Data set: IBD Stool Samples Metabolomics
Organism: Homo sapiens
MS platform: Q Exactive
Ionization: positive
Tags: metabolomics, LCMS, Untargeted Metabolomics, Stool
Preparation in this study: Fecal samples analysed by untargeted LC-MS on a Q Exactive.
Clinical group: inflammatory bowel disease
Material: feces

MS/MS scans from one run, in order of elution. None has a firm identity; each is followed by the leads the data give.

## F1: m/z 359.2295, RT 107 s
86.097 : 100% = C5H12N+; 72.081 : 44% = C4H10N+; 132.102 : 35% = C6H14NO2+; 182.129 : 31% = C9H16N3O+; 183.113 : 29% = C9H15N2O2+; 189.124 : 20% = C8H17N2O3+; 118.086 : 18% = C5H12NO2+; 341.219 : 16% = C16H29N4O4+; 116.071 : 16% = C5H10NO2+; 197.129 : 16% = C10H17N2O2+
[M+H]+ of C16H30N4O5; a weak lead is Gln-Val-Leu, CC(C)CC(NC(=O)C(NC(=O)C(N)CCC(N)=O)C(C)C)C(=O)O or something close to it. Estimated probability 0.51.
Chance of each structure for C16H30N4O5 [M+H]+: Gln-Val-Leu, CC(C)CC(NC(=O)C(NC(=O)C(N)CCC(N)=O)C(C)C)C(=O)O 17%; Gln-Val-Ile, CCC(C)C(NC(=O)C(NC(=O)C(N)CCC(N)=O)C(C)C)C(=O)O 10%; Gln-Leu-Val, CC(C)CC(NC(=O)C(N)CCC(N)=O)C(=O)NC(C(=O)O)C(C)C 5%; other 68%

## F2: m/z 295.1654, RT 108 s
278.114 : 100%; 120.081 : 76% = C8H10N+; 295.166 : 52% = precursor; 260.103 : 41%; 166.087 : 36% = C9H12NO2+; 136.076 : 34% = C8H10NO+; 191.118 : 29% = C11H15N2O+; 86.097 : 26% = C5H12N+; 84.081 : 23% = C5H10N+; 84.045 : 19% = C4H6NO+
The ion is C15H23N2O4+. Likely class: Carboxylic acids and derivatives. Estimated probability 0.99.

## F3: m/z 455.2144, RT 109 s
223.072 : 100% = C10H11N2O4+; 195.077 : 46% = C9H11N2O3+; 116.071 : 46% = C5H10NO2+; 322.140 : 24% = C15H20N3O5+; 294.145 : 14% = C14H20N3O4+; 224.075 : 12%; 70.066 : 11% = C4H8N+; 72.081 : 8% = C4H10N+; 323.143 : 5%; 196.081 : 4%
Ion formula probably C20H31N4O8+. This spectrum alone may not be enough to confirm it. Estimated probability 0.69.

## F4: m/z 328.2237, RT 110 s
116.071 : 100% = C5H10NO2+; 86.097 : 75% = C5H12N+; 185.165 : 47% = C10H21N2O+; 70.065 : 26% = C4H8N+; 72.081 : 23% = C4H10N+; 187.145 : 21% = C9H19N2O2+; 213.160 : 21% = C11H21N2O2+; 89.060 : 7%; 84.081 : 5% = C5H10N+; 117.074 : 5%
[M+H]+ of C16H29N3O4; a weak lead is Leu-Val-Pro, CC(C)CC(N)C(=O)NC(C(=O)N1CCCC1C(=O)O)C(C)C or something close to it. Likely class: Carboxylic acids and derivatives. Estimated probability 0.52.
Chance of each structure for C16H29N3O4 [M+H]+: Ile-Val-Pro, CCC(C)C(N)C(=O)NC(C(=O)N1CCCC1C(=O)O)C(C)C 10%; Val-Ile-Pro, CCC(C)C(NC(=O)C(N)C(C)C)C(=O)N1CCCC1C(=O)O 8%; Leu-Val-Pro, CC(C)CC(N)C(=O)NC(C(=O)N1CCCC1C(=O)O)C(C)C 6%; Val-Leu-Pro, CC(C)CC(NC(=O)C(N)C(C)C)C(=O)N1CCCC1C(=O)O 4%; other 72%

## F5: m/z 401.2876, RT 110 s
401.287 : 100% = precursor; 70.065 : 98% = C4H8N+; 86.097 : 63% = C5H12N+; 229.155 : 40% = C11H21N2O3+; 288.203 : 37% = C12H26N5O3+; 72.081 : 35% = C4H10N+; 225.171 : 28% = C11H21N4O+; 112.087 : 22% = C5H10N3+; 173.129 : 19% = C8H17N2O2+; 60.056 : 16%
[M+H]+ of C18H36N6O4; a weak lead is Arg-Ile-Ile, CCC(C)C(NC(=O)C(NC(=O)C(N)CCCN=C(N)N)C(C)CC)C(=O)O or something close to it. Likely class: Polypeptides. Estimated probability 0.52.
Chance of each structure for C18H36N6O4 [M+H]+: Arg-Ile-Ile, CCC(C)C(NC(=O)C(NC(=O)C(N)CCCN=C(N)N)C(C)CC)C(=O)O 11%; Arg-Leu-Ile, CCC(C)C(NC(=O)C(CC(C)C)NC(=O)C(N)CCCN=C(N)N)C(=O)O 5%; Arg-Leu-Leu, CC(C)CC(NC(=O)C(CC(C)C)NC(=O)C(N)CCCN=C(N)N)C(=O)O 4%; Arg-Ile-Leu, CCC(C)C(NC(=O)C(N)CCCN=C(N)N)C(=O)NC(CC(C)C)C(=O)O 4%; other 76%

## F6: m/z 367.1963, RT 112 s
120.081 : 100% = C8H10N+; 219.149 : 55% = C13H19N2O+; 72.081 : 45% = C4H10N+; 367.196 : 41% = precursor; 268.127 : 28% = C10H19N3NaO4+; 84.081 : 17% = C5H10N+; 155.043 : 17% = C4H8N2NaO3+; 247.144 : 15% = C14H19N2O2+; 220.153 : 15%; 121.084 : 15%
Ion C15H28N4NaO5+, likely [M+Na]+ of C15H28N4O5; structure open. Estimated probability 0.75.

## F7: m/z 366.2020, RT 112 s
120.081 : 100% = C8H10N+; 219.149 : 50% = C13H19N2O+; 72.081 : 37% = C4H10N+; 173.092 : 25% = C7H13N2O3+; 268.127 : 18%; 70.065 : 14% = C4H8N+; 247.144 : 14% = C14H19N2O2+; 102.055 : 14% = C4H8NO2+; 86.097 : 13% = C5H12N+; 166.087 : 12% = C9H12NO2+
[M+H]+ of C18H27N3O5; a weak lead is Ser-Leu-Phe, CC(C)CC(NC(=O)C(N)CO)C(=O)NC(Cc1ccccc1)C(=O)O or something close to it. Likely class: Polypeptides. Estimated probability 0.52.

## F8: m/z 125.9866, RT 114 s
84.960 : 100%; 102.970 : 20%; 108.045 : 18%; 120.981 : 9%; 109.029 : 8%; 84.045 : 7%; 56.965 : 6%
Likely calcium adduct ion: CaC3H4NO2+. Estimated probability 0.65.

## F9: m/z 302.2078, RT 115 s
157.134 : 100% = C8H17N2O+; 86.097 : 79% = C5H12N+; 185.129 : 24% = C9H17N2O2+; 158.137 : 9%; 120.081 : 6% = C8H10N+; 72.081 : 6% = C4H10N+; 118.087 : 5% = C5H12NO2+; 87.100 : 4%
[M+H]+ of C14H27N3O4; a weak lead is Ala-Ile-Val, CCC(C)C(NC(=O)C(C)N)C(=O)NC(C(=O)O)C(C)C or something close to it. Estimated probability 0.58.
Chance of each structure for C14H27N3O4 [M+H]+: Ala-Ile-Val, CCC(C)C(NC(=O)C(C)N)C(=O)NC(C(=O)O)C(C)C 58%; Ala-Leu-Val, CC(C)CC(NC(=O)C(C)N)C(=O)NC(C(=O)O)C(C)C 6%; other 36%

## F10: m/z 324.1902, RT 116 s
324.190 : 100% = precursor; 220.120 : 49%; 225.121 : 43% = C9H18N2NaO3+; 70.066 : 25% = C4H8N+; 84.081 : 20% = C5H10N+; 86.097 : 15% = C5H12N+; 140.069 : 15% = C5H11NNaO2+; 280.166 : 14%; 136.076 : 12% = C8H10NO+; 120.081 : 11% = C8H10N+
Ion C14H27N3NaO4+, likely [M+Na]+ of C14H27N3O4; structure open. Estimated probability 0.89.

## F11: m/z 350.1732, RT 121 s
173.129 : 100% = C8H17N2O2+; 86.097 : 92% = C5H12N+; 136.076 : 60% = C8H10NO+; 70.065 : 50% = C4H8N+; 84.081 : 42% = C5H10N+; 143.118 : 33% = C7H15N2O+; 72.081 : 33% = C4H10N+; 116.071 : 29% = C5H10NO2+; 120.081 : 29% = C8H10N+; 207.113 : 28% = C11H15N2O2+
Ion C14H28N3O5S+, likely [M+H]+ of C14H27N3O5S; structure open. Estimated probability 0.96.
Chance of each structure for C14H27N3O5S [M+H]+: Ser-Leu-Met, CSCCC(NC(=O)C(CC(C)C)NC(=O)C(N)CO)C(=O)O 10%; other 90%

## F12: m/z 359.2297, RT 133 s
86.097 : 100% = C5H12N+; 72.081 : 23% = C4H10N+; 215.139 : 23% = C10H19N2O3+; 243.134 : 20% = C11H19N2O4+; 229.119 : 15% = C10H17N2O4+; 183.113 : 12% = C9H15N2O2+; 242.150 : 12% = C11H20N3O3+; 131.118 : 9% = C6H15N2O+; 118.087 : 7% = C5H12NO2+; 70.065 : 7% = C4H8N+
[M+H]+ of C16H30N4O5; a weak lead is Ile-Gln-Val, CCC(C)C(N)C(=O)NC(CCC(N)=O)C(=O)NC(C(=O)O)C(C)C or something close to it. Likely class: Carboxylic acids and derivatives. Estimated probability 0.52.
Chance of each structure for C16H30N4O5 [M+H]+: Ile-Gln-Val, CCC(C)C(N)C(=O)NC(CCC(N)=O)C(=O)NC(C(=O)O)C(C)C 38%; Leu-Gln-Val, CC(C)CC(N)C(=O)NC(CCC(N)=O)C(=O)NC(C(=O)O)C(C)C 11%; other 51%

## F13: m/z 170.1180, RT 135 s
100.112 : 100% = C6H14N+; 138.092 : 51% = C8H12NO+; 142.147 : 49%; 170.118 : 39% = precursor; 110.060 : 29% = C6H8NO+; 72.081 : 23% = C4H10N+; 148.977 : 21%; 110.097 : 19% = C7H12N+; 95.086 : 19% = C7H11+; 86.097 : 16% = C5H12N+
Ion C9H16NO2+, likely [M+H]+ of C9H15NO2; structure open. Estimated probability 0.80.

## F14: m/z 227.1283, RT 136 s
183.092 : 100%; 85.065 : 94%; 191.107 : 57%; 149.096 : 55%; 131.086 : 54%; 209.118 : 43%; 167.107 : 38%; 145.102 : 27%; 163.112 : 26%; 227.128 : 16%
Precursor loses H2O to 209.118, 2 H2O to 191.107, C2H4O2 to 167.107, CH2O2 + H2O to 163.112. By mass alone: 163.112 C11H15O+, 149.096 C10H13O+, 85.065 C5H9O+.

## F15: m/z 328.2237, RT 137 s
70.066 : 100% = C4H8N+; 215.139 : 61% = C10H19N2O3+; 86.097 : 31% = C5H12N+; 183.150 : 31% = C10H19N2O+; 211.145 : 19% = C11H19N2O2+; 328.224 : 18% = precursor; 169.134 : 12% = C9H17N2O+; 72.081 : 11% = C4H10N+; 116.071 : 9% = C5H10NO2+; 185.165 : 9% = C10H21N2O+
[M+H]+ of C16H29N3O4; a weak lead is CCC(C)C(NC(=O)C1CCCN1C(=O)C(N)C(C)C)C(=O)O or something close to it. Estimated probability 0.52.
Chance of each structure for C16H29N3O4 [M+H]+: Ile-Pro-Val, CCC(C)C(N)C(=O)N1CCCC1C(=O)NC(C(=O)O)C(C)C 28%; Leu-Pro-Val, CC(C)CC(N)C(=O)N1CCCC1C(=O)NC(C(=O)O)C(C)C 10%; CCC(C)C(NC(=O)C1CCCN1C(=O)C(N)C(C)C)C(=O)O 3%; other 59%

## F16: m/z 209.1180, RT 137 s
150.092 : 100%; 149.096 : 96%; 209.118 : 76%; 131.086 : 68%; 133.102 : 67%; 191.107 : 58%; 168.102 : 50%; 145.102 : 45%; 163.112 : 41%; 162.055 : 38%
Precursor loses H2O to 191.107, CH2O2 to 163.112, C2H4O2 to 149.096, CH2O2 + H2O to 145.102. By mass alone: 163.112 C11H15O+, 150.092 C9H12NO+, 149.096 C10H13O+, 145.102 C11H13+, 133.102 C10H13+, 131.086 C10H11+.

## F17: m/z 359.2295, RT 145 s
200.140 : 100% = C9H18N3O2+; 86.097 : 82% = C5H12N+; 155.118 : 21% = C8H15N2O+; 183.113 : 17% = C9H15N2O2+; 228.135 : 17% = C10H18N3O3+; 70.065 : 13% = C4H8N+; 229.155 : 13% = C11H21N2O3+; 141.103 : 13% = C7H13N2O+; 201.144 : 9%; 132.102 : 8% = C6H14NO2+
[M+H]+ of C16H30N4O5; a weak lead is Asn-Leu-Ile, CCC(C)C(NC(=O)C(CC(C)C)NC(=O)C(N)CC(N)=O)C(=O)O or something close to it. Likely class: Polypeptides. Estimated probability 0.52.

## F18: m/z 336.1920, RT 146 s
143.118 : 100% = C7H15N2O+; 72.081 : 73% = C4H10N+; 171.113 : 36% = C8H15N2O2+; 120.081 : 31% = C8H10N+; 166.087 : 27% = C9H12NO2+; 86.097 : 19% = C5H12N+; 70.066 : 10% = C4H8N+; 318.182 : 8% = C17H24N3O3+; 144.122 : 8%; 84.081 : 7% = C5H10N+
[M+H]+ of C17H25N3O4; a weak lead is Ala-Val-Phe, CC(N)C(=O)NC(C(=O)NC(Cc1ccccc1)C(=O)O)C(C)C or something close to it. Likely class: Polypeptides. Estimated probability 0.53.
Chance of each structure for C17H25N3O4 [M+H]+: Ala-Val-Phe, CC(N)C(=O)NC(C(=O)NC(Cc1ccccc1)C(=O)O)C(C)C 25%; Val-Ala-Phe, CC(NC(=O)C(N)C(C)C)C(=O)NC(Cc1ccccc1)C(=O)O 7%; other 68%

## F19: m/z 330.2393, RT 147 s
72.081 : 100% = C4H10N+; 173.129 : 80% = C8H17N2O2+; 86.097 : 79% = C5H12N+; 171.149 : 49% = C9H19N2O+; 185.165 : 49% = C10H21N2O+; 199.145 : 21% = C10H19N2O2+; 213.160 : 18% = C11H21N2O2+; 201.124 : 16% = C9H17N2O3+; 70.065 : 12% = C4H8N+; 84.081 : 7% = C5H10N+
[M+H]+ of C16H31N3O4; a weak lead is Val-Val-Ile, CCC(C)C(NC(=O)C(NC(=O)C(N)C(C)C)C(C)C)C(=O)O or something close to it. Estimated probability 0.52.
Chance of each structure for C16H31N3O4 [M+H]+: Val-Val-Ile, CCC(C)C(NC(=O)C(NC(=O)C(N)C(C)C)C(C)C)C(=O)O 21%; Val-Ile-Val, CCC(C)C(NC(=O)C(N)C(C)C)C(=O)NC(C(=O)O)C(C)C 13%; other 66%

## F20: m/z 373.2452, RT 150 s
86.097 : 100% = C5H12N+; 132.102 : 33% = C6H14NO2+; 197.129 : 22% = C10H17N2O2+; 196.145 : 15% = C10H18N3O+; 215.139 : 13% = C10H19N2O3+; 84.045 : 10% = C4H6NO+; 242.150 : 9% = C11H20N3O3+; 129.066 : 8% = C5H9N2O2+; 224.139 : 7% = C11H18N3O2+; 355.234 : 7% = C17H31N4O4+
[M+H]+ of C17H32N4O5; a weak lead is Gln-Leu-Ile, CCC(C)C(NC(=O)C(CC(C)C)NC(=O)C(N)CCC(N)=O)C(=O)O or something close to it. Likely class: Carboxylic acids and derivatives. Estimated probability 0.51.

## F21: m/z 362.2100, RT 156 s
72.081 : 100% = C4H10N+; 116.071 : 91% = C5H10NO2+; 203.122 : 88% = C9H19N2OS+; 120.081 : 75% = C8H10N+; 158.100 : 45% = C8H16NS+; 219.149 : 42% = C13H19N2O+; 104.053 : 36% = C4H10NS+; 70.065 : 32% = C4H8N+; 86.097 : 30% = C5H12N+; 171.149 : 28% = C9H19N2O+
Ion C16H32N3O4S+, likely [M+H]+ of C16H31N3O4S; structure open. This scan alone may not settle the call. Estimated probability 0.71.
Chance of each structure for C16H31N3O4S [M+H]+: Met-Ile-Val, CCC(C)C(NC(=O)C(N)CCSC)C(=O)NC(C(=O)O)C(C)C 8%; Met-Leu-Val, CSCCC(N)C(=O)NC(CC(C)C)C(=O)NC(C(=O)O)C(C)C 7%; other 85%

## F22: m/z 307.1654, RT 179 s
164.071 : 100% = C9H10NO2+; 126.092 : 88% = C7H12NO+; 166.087 : 68% = C9H12NO2+; 124.076 : 68% = C7H10NO+; 291.171 : 40%; 182.082 : 35% = C9H12NO3+; 83.086 : 26% = C6H11+; 184.097 : 22% = C9H14NO3+; 138.092 : 20% = C8H12NO+; 136.076 : 14% = C8H10NO+
The ion is C16H23N2O4+. This scan alone may not settle the call. Estimated probability 0.94.

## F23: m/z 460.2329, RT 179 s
221.081 : 100% = C12H13O4+; 86.097 : 20% = C5H12N+; 166.086 : 18% = C9H12NO2+; 401.160 : 13% = C22H25O7+; 222.084 : 13%; 137.060 : 12% = C8H9O2+; 180.102 : 8% = C10H14NO2+; 89.060 : 8%; 177.055 : 4% = C10H9O3+; 460.233 : 4% = precursor
Ion formula probably C25H34NO7+. Estimated probability 0.66.
Chance of each structure for C25H34NO7 [M]+: COc1cc(CC(CO)Oc2ccc(C=CC(=O)OCC[N+](C)(C)C)cc2OC)ccc1O (in silico) 11%; other 89%

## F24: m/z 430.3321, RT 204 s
430.332 : 100% = precursor; 128.071 : 27% = C6H10NO2+; 238.181 : 4% = C14H24NO2+; 100.076 : 4% = C5H10NO+; 62.061 : 3% = C2H8NO+; 307.129 : 3%; 161.133 : 3% = C12H17+; 216.160 : 3% = C11H22NO3+; 273.222 : 3% = C19H29O+; 140.107 : 2% = C8H14NO+
Ion C27H44NO3+, likely [M+H]+ of C27H43NO3; structure open. Estimated probability 0.88.

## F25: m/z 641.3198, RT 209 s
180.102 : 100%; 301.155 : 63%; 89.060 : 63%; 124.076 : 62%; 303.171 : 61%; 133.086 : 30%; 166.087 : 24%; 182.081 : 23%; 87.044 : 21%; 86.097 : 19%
By mass alone: 133.086 C6H13O3+, 124.076 C7H10NO+, 89.060 C4H9O2+, 87.044 C4H7O2+, 86.097 C5H12N+.

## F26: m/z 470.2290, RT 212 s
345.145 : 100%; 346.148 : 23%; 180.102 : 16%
Candidate ion formulas, none certain: C25H32N3O6+ (score 0.34, explains 80%).

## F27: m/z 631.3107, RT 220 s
329.147 : 100% = C16H22N2NaO4+; 202.084 : 58% = C10H13NNaO2+; 327.168 : 28%; 204.064 : 26% = C9H11NNaO3+; 325.153 : 23% = C17H22N2NaO3+; 330.151 : 17%; 132.042 : 13% = C6H7NNaO+; 180.102 : 13% = C10H14NO2+; 331.164 : 9% = C16H24N2NaO4+; 329.184 : 7% = C17H26N2NaO3+
Ion C33H44N4NaO7+, likely [M+Na]+ of C33H44N4O7; structure open. Likely class: Tetrapyrroles and derivatives. Another ion of the same compound would help confirm this. Estimated probability 0.81.

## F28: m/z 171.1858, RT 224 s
100.112 : 100% = C6H14N+; 142.147 : 65%; 113.107 : 18% = C6H13N2+; 171.186 : 16% = precursor; 72.081 : 12% = C4H10N+; 86.097 : 11% = C5H12N+; 89.071 : 9%; 109.101 : 7%; 101.116 : 6%; 72.045 : 6%
Ion C10H23N2+, likely [M+H]+ of C10H22N2; structure open. Estimated probability 0.88.
Chance of each structure for C10H22N2 [M+H]+: N,N,N',N'-tetraethylethene-1,2-diamine, CCN(C=CN(CC)CC)CC 17%; other 83%

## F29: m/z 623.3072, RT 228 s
301.155 : 100% = C17H21N2O3+; 299.139 : 24% = C17H19N2O3+; 182.082 : 22% = C9H12NO3+; 180.102 : 22% = C10H14NO2+; 468.213 : 20% = C25H30N3O6+; 302.158 : 16%; 333.145 : 10% = C17H21N2O5+; 166.087 : 9% = C9H12NO2+; 138.092 : 8% = C8H12NO+; 289.154 : 7% = C16H21N2O3+
Ion C33H43N4O8+, likely [M+H]+ of C33H42N4O8; structure open. This scan alone may not settle the call. Estimated probability 0.78.

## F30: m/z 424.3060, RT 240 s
353.248 : 100% = C24H33O2+; 335.237 : 50% = C24H31O+; 371.258 : 39% = C24H35O3+; 271.169 : 31%; 354.251 : 30%; 389.269 : 23% = C24H37O4+; 245.154 : 21%; 317.226 : 20%; 253.159 : 20%; 235.148 : 17%
[M+NH4]+ of C24H38O5; best candidate, uncertain: 7-Ketodeoxycholic acid, CC(CCC(=O)O)C1CCC2C3C(=O)CC4CC(O)CCC4(C)C3CC(O)C12C. Likely class: Steroids and steroid derivatives. Estimated probability 0.67.
Chance of each structure for C24H38O5 [M+NH4]+: 7-Ketodeoxycholic acid, CC(CCC(=O)O)C1CCC2C3C(=O)CC4CC(O)CCC4(C)C3CC(O)C12C 67%; other 33%

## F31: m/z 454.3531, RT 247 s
385.310 : 100%; 401.305 : 58% = C26H41O3+; 129.091 : 42% = C7H13O2+; 403.321 : 27%; 95.086 : 26% = C7H11+; 367.300 : 23%; 145.102 : 20% = C11H13+; 253.195 : 19%; 159.117 : 18% = C12H15+; 349.289 : 18%
Ion formula probably C26H48NO5+. Estimated probability 0.54.

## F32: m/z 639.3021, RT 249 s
301.155 : 100% = C17H21N2O3+; 431.182 : 21% = C22H27N2O7+; 302.158 : 18%; 277.216 : 17% = C18H29O2+; 351.167 : 7% = C16H23N4O5+; 413.171 : 7% = C22H25N2O6+; 180.102 : 6% = C10H14NO2+; 349.170 : 5% = C25H21N2+; 278.219 : 5%; 371.160 : 5% = C20H23N2O5+
Ion formula probably C33H43N4O9+. Another ion of the same compound would help confirm this. Estimated probability 0.70.

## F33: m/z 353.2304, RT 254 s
353.230 : 100% = precursor; 81.070 : 6% = C6H9+; 133.101 : 6% = C10H13+; 145.101 : 5% = C11H13+; 335.219 : 5% = C18H32NaO4+; 107.086 : 5% = C8H11+; 159.117 : 5% = C12H15+; 95.086 : 4% = C7H11+; 105.070 : 3% = C8H9+; 185.133 : 3% = C14H17+
Ion formula probably C18H34NaO5+. Estimated probability 0.76.

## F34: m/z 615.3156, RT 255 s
313.152 : 100% = C16H22N2NaO3+; 202.084 : 96% = C10H13NNaO2+; 325.152 : 33% = C17H22N2NaO3+; 314.156 : 17%; 148.076 : 14% = C9H10NO+; 146.058 : 14% = C7H9NNaO+; 203.088 : 10%; 166.086 : 7% = C9H12NO2+; 326.156 : 6%
Likely Urobilinogen, CCC1=C(C)C(Cc2[nH]c(Cc3[nH]c(CC4NC(=O)C(C)=C4CC)c(C)c3CCC(=O)O)c(CCC(=O)O)c2C)NC1=O (C33H44N4O6, [M+Na]+). Likely class: Tetrapyrroles and derivatives. Estimated probability 0.72.
Chance of each structure for C33H44N4O6 [M+Na]+: Urobilinogen, CCC1=C(C)C(Cc2[nH]c(Cc3[nH]c(CC4NC(=O)C(C)=C4CC)c(C)c3CCC(=O)O)c(CCC(=O)O)c2C)NC1=O 72%; CCC1=C(C)C(Cc2[nH]c(Cc3[nH]c(CC4NC(=O)C(CC)=C4C)c(C)c3CCC(=O)O)c(CCC(=O)O)c2C)NC1=O 8%; other 20%
